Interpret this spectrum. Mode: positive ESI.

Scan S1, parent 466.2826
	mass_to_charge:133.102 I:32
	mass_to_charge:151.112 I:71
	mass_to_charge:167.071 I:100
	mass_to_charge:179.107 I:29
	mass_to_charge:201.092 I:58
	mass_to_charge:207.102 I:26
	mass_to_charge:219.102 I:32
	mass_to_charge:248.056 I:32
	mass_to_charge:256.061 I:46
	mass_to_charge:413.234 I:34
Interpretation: Best ion formula, uncertain: C25H40NO7+. RT 354 s.
Peak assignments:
- 133.102: C10H13+
- 151.112: C10H15O+
- 167.071: C9H11O3+
- 179.107: C11H15O2+
- 201.092: C13H13O2+
- 207.102: C12H15O3+
- 219.102: C13H15O3+
- 248.056: C12H10NO5+
- 256.061: C14H10NO4+
- 413.234: C25H33O5+

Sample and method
Organism or sample type: Epicoccum nigrum
Mass spectrometer: Q Exactive
Preparation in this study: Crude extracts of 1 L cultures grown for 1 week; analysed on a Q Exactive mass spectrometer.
Sample: setting: dark; time: 1 week; material: crude extract of culture; strain: cf0051
Study: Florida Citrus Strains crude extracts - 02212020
Tags: citrus
MassIVE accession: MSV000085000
